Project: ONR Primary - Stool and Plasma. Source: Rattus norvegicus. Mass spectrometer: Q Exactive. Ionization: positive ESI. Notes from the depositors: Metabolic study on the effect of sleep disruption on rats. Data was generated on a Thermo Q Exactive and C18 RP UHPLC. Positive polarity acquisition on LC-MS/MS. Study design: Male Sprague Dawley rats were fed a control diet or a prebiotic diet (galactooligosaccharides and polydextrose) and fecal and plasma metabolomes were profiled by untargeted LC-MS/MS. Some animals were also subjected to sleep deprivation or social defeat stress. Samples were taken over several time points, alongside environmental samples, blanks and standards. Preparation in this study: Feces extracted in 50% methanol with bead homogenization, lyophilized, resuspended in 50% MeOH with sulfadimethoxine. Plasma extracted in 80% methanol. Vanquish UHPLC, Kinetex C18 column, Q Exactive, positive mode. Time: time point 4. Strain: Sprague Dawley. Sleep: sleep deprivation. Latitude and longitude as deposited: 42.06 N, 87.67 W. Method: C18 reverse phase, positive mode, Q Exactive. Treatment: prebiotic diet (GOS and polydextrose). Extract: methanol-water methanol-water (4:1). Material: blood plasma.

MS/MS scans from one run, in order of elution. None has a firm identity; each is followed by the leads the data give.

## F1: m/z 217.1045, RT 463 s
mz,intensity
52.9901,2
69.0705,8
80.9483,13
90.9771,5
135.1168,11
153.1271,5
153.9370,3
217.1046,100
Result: Reads as inorganic or metal-containing ion. A better scan would help confirm this.

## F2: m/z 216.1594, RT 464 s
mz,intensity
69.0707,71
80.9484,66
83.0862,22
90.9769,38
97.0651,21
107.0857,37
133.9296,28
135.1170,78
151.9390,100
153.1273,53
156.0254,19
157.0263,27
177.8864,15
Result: The ion is C11H22NO3+. Much of the strong signal is not assigned to this ion.

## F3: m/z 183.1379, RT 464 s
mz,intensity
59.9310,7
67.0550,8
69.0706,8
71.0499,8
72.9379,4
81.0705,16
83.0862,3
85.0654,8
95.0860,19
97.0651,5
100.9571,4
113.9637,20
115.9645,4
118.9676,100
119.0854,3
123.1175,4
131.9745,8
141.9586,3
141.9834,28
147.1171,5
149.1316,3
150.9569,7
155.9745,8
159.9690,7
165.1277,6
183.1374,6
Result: The ion is C11H19O2+. Much of the strong signal is not assigned to this ion.

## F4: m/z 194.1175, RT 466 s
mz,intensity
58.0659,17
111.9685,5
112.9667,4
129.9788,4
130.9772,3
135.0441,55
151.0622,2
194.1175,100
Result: [M]+ of C11H16NO2; best candidate, uncertain: (4-carboxyphenyl)methyl-trimethylazanium, C[N+](C)(C)Cc1ccc(C(=O)O)cc1.
Fragment ions: 58.0659 C3H8N+; 135.0441 C8H7O2+ loss of C3H9N; 194.1175 precursor
Possible structures for C11H16NO2 [M]+ (probability): 58% (4-carboxyphenyl)methyl-trimethylazanium, C[N+](C)(C)Cc1ccc(C(=O)O)cc1; 6% (3-carboxyphenyl)methyl-trimethylazanium, C[N+](C)(C)Cc1cccc(C(=O)O)c1; 36% not listed

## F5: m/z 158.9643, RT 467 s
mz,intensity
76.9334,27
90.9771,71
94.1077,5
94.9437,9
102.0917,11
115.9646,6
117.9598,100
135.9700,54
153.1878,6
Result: Reads as inorganic or metal-containing ion.

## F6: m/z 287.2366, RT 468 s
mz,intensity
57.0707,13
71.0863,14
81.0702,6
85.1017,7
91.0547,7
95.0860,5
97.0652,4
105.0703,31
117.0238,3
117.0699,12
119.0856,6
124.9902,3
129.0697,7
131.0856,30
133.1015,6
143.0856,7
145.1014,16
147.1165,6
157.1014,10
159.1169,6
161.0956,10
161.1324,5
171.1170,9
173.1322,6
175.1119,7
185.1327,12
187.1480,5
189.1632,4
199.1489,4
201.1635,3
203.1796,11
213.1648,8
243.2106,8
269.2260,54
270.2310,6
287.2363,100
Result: The ion is C20H31O+.
Fragment ions: 57.0707 C4H9+; 71.0863 C5H11+; 81.0702 C6H9+; 85.1017 C6H13+; 91.0547 C7H7+; 95.0860 C7H11+; 97.0652 C6H9O+; 105.0703 C8H9+; 117.0699 C9H9+; 119.0856 C9H11+; 129.0697 C10H9+; 131.0856 C10H11+; 133.1015 C10H13+; 143.0856 C11H11+; 145.1014 C11H13+; 147.1165 C11H15+; 157.1014 C12H13+; 159.1169 C12H15+; 161.0956 C11H13O+; 161.1324 C12H17+; 171.1170 C13H15+; 173.1322 C13H17+; 175.1119 C12H15O+; 185.1327 C14H17+; 187.1480 C14H19+; 199.1489 C15H19+ loss of C5H12O; 201.1635 C15H21+ loss of C5H10O; 203.1796 C15H23+ loss of C5H8O; 213.1648 C16H21+ loss of C4H10O; 243.2106 C18H27+ loss of C2H4O; 287.2363 precursor

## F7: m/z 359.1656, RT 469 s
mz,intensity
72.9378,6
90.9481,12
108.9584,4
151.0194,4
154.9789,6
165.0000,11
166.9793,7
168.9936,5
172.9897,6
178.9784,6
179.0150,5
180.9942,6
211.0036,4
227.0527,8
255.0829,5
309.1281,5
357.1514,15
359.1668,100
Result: Reads as iron adduct ion (FeC17H34NOCl+). A better scan would help confirm this.

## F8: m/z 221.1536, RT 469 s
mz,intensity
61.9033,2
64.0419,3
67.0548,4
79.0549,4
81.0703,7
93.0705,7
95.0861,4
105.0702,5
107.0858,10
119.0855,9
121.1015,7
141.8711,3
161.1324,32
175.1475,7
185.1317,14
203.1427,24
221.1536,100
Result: C14H21O2+; most likely C14H20O2 as [M+H]+. No structure assigned.
Fragment ions: 67.0548 C5H7+; 79.0549 C6H7+; 81.0703 C6H9+; 93.0705 C7H9+; 95.0861 C7H11+; 105.0702 C8H9+; 107.0858 C8H11+; 119.0855 C9H11+; 121.1015 C9H13+; 161.1324 C12H17+ loss of C2H4O2; 175.1475 C13H19+ loss of CH2O2; 203.1427 C14H19O+ loss of H2O; 221.1536 precursor

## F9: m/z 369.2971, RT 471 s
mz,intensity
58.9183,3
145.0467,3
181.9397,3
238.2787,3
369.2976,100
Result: The ion is C20H42NaO4+. This ion alone may not settle the call.

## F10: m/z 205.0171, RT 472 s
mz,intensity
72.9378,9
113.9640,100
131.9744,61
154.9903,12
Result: Reads as inorganic or metal-containing ion.

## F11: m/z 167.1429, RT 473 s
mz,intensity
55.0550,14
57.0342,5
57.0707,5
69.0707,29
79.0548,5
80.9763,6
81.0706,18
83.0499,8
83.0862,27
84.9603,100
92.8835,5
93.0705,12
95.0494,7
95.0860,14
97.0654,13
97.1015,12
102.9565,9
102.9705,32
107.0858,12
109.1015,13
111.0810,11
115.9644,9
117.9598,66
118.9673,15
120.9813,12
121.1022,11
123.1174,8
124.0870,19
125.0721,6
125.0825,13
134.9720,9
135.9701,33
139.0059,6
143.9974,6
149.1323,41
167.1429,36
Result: Ion formula probably C11H19O+.

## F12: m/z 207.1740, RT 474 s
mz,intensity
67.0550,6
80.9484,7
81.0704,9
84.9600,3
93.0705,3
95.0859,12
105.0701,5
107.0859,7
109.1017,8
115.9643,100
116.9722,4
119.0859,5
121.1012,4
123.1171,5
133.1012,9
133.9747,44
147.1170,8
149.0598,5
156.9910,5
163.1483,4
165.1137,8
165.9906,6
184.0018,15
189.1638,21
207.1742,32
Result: C14H23O+; most likely C14H22O as [M+H]+. No structure assigned. Much of the strong signal is not assigned to this ion.

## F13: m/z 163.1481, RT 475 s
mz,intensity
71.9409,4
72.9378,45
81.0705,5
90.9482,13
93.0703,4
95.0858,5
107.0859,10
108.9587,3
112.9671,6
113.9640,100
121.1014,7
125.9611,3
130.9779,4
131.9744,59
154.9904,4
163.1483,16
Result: The ion is C12H19+. A better scan would help confirm this. Much of the strong signal is not assigned to this ion.

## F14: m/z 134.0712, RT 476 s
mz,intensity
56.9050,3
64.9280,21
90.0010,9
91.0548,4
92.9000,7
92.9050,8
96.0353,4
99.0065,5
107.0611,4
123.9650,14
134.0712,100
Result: The ion is C7H8N3+. A better scan would help confirm this.

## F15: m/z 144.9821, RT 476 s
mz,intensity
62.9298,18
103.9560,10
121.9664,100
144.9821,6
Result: Reads as inorganic or metal-containing ion.

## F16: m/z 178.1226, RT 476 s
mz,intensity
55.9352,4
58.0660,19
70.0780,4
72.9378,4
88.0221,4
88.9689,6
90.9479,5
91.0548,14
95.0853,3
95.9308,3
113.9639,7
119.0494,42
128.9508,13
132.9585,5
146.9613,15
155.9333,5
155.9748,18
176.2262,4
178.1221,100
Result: The ion is C11H16NO+.
